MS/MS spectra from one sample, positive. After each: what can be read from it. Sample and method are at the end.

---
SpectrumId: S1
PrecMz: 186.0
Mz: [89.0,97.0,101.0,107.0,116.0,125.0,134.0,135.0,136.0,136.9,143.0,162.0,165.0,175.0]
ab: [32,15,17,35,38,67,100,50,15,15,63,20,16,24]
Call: Reads as inorganic or metal-containing ion. Estimated probability 0.65. tR 10.7 min.

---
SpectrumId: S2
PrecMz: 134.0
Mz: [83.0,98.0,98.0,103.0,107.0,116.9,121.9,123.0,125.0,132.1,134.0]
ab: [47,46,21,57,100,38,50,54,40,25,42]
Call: Reads as inorganic or metal-containing ion. Estimated probability 0.65. tR 8.6 min.

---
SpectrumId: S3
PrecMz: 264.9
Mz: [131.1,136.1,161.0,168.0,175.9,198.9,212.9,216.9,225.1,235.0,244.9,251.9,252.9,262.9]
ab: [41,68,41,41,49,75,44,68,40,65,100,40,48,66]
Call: Reads as inorganic or metal-containing ion. Estimated probability 0.65. tR 10.4 min.

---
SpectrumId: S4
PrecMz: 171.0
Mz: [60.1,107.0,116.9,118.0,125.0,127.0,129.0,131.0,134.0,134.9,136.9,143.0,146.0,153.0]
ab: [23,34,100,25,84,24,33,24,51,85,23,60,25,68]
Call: Reads as inorganic or metal-containing ion. Estimated probability 0.65. tR 12.8 min.

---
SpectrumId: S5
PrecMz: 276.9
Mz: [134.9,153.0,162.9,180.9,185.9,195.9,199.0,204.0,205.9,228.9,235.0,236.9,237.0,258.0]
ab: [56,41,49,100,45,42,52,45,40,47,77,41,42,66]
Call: Reads as inorganic or metal-containing ion. Estimated probability 0.65. tR 10.9 min.

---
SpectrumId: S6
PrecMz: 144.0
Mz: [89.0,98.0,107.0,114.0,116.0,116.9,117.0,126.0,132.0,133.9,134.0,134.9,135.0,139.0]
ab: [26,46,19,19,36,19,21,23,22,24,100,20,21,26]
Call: Reads as inorganic or metal-containing ion. Estimated probability 0.65. tR 11.1 min.

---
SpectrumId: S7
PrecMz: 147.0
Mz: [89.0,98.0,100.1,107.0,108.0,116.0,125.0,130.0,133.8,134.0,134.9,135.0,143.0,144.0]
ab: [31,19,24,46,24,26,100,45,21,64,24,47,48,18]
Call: Reads as inorganic or metal-containing ion. Estimated probability 0.65. tR 10.4 min.

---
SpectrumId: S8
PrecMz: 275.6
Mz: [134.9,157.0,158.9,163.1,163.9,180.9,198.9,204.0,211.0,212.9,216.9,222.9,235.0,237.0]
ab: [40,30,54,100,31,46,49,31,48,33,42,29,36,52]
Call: Reads as inorganic or metal-containing ion. Estimated probability 0.65. tR 8.4 min.

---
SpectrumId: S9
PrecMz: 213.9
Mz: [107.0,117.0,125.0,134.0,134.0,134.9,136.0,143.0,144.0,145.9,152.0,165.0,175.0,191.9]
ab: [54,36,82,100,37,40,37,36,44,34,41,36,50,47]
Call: Reads as inorganic or metal-containing ion. Estimated probability 0.65. tR 10.2 min.

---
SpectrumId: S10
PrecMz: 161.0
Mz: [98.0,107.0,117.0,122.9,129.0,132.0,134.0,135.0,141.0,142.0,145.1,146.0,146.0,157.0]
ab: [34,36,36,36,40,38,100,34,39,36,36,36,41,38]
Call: Reads as inorganic or metal-containing ion. Estimated probability 0.65. tR 10.1 min.

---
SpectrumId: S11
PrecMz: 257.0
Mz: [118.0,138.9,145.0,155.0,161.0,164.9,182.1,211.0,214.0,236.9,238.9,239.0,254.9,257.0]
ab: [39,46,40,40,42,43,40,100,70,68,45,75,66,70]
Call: Reads as inorganic or metal-containing ion. Estimated probability 0.65. tR 8.9 min.

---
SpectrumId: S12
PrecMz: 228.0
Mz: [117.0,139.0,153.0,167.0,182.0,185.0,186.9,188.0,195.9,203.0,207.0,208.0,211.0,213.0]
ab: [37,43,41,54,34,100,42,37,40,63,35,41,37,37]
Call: Reads as inorganic or metal-containing ion. Estimated probability 0.65. tR 11.7 min.

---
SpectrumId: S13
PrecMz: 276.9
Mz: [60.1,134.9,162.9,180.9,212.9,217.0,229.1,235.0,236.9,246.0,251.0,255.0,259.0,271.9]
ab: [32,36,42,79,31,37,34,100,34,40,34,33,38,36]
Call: Reads as inorganic or metal-containing ion. Estimated probability 0.65. tR 10.6 min.

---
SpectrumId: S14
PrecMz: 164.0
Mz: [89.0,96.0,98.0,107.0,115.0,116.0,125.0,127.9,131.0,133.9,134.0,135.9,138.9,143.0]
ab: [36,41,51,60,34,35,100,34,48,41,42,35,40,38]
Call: Reads as inorganic or metal-containing ion. Estimated probability 0.65. tR 9.5 min.

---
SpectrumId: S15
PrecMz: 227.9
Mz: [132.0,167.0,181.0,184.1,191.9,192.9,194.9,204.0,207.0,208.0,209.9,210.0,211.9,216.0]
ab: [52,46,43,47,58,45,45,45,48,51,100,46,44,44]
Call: Reads as inorganic or metal-containing ion. Estimated probability 0.65. tR 12.0 min.

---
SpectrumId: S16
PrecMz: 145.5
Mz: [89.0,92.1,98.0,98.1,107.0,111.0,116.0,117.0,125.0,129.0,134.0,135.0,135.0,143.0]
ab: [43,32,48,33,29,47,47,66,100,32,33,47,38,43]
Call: Reads as inorganic or metal-containing ion. Estimated probability 0.65. tR 7.4 min.

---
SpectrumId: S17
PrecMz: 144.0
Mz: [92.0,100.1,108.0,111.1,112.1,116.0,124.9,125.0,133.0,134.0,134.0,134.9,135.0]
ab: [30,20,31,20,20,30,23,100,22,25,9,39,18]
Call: Reads as inorganic or metal-containing ion. Estimated probability 0.65. tR 8.4 min.

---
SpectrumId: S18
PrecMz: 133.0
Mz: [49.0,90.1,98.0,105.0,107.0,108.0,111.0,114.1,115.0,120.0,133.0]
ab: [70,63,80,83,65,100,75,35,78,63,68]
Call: Best ion formula, uncertain: C5H9O2S+. Another ion of the same compound would help confirm this. tR 4.1 min.

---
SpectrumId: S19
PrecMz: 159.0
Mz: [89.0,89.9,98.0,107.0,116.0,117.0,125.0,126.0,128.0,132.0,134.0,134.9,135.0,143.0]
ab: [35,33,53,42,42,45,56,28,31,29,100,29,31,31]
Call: Reads as inorganic or metal-containing ion. Estimated probability 0.65. tR 7.4 min.

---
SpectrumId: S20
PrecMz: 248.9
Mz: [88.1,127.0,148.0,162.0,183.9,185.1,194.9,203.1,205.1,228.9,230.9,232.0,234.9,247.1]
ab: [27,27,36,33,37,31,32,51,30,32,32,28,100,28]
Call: Reads as inorganic or metal-containing ion. Estimated probability 0.65. tR 12.6 min.

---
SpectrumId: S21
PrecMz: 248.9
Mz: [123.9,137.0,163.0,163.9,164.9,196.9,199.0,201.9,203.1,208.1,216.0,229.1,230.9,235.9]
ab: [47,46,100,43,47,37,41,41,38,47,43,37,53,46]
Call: Reads as inorganic or metal-containing ion. Estimated probability 0.65. tR 10.6 min.

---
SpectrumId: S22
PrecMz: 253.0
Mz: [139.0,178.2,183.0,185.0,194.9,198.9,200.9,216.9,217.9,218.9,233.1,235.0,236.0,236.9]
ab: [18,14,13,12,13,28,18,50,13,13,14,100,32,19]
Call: Reads as inorganic or metal-containing ion. Estimated probability 0.65. tR 8.4 min.

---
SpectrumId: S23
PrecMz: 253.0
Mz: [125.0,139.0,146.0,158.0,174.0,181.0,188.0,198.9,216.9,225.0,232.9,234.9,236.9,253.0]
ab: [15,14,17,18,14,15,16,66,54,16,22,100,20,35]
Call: Reads as inorganic or metal-containing ion. Estimated probability 0.65. tR 6.9 min.

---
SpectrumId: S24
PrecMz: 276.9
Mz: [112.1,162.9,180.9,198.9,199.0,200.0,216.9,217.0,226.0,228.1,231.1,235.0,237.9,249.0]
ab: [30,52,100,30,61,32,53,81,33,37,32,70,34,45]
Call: Reads as inorganic or metal-containing ion. Estimated probability 0.65. tR 12.9 min.

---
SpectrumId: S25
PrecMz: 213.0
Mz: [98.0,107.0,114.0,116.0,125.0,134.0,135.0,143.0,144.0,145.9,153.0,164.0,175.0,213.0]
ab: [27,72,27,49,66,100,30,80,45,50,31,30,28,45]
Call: Reads as inorganic or metal-containing ion. Estimated probability 0.65. tR 10.6 min.

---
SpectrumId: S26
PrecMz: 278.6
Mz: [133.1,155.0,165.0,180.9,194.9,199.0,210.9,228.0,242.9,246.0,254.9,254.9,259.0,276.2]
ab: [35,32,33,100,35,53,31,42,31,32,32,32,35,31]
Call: Reads as inorganic or metal-containing ion. Estimated probability 0.65. tR 11.7 min.

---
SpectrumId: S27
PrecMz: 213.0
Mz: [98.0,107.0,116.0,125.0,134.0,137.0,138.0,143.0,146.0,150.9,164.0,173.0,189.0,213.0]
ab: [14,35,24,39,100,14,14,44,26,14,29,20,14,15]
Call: Reads as inorganic or metal-containing ion. Estimated probability 0.65. tR 12.5 min.

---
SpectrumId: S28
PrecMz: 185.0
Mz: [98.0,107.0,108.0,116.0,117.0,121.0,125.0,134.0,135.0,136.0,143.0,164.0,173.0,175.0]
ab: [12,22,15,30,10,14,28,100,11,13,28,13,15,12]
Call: Reads as inorganic or metal-containing ion. Estimated probability 0.65. tR 10.6 min.

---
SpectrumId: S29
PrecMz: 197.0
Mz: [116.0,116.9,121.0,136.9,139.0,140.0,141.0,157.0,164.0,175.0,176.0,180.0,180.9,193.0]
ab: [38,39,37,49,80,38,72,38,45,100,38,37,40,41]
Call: Reads as inorganic or metal-containing ion. Estimated probability 0.65. tR 12.7 min.

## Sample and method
Sample origin: Mus musculus
Acquired on: maXis
Run details: material: brain
Project: Autism MIA mouse model 20140808
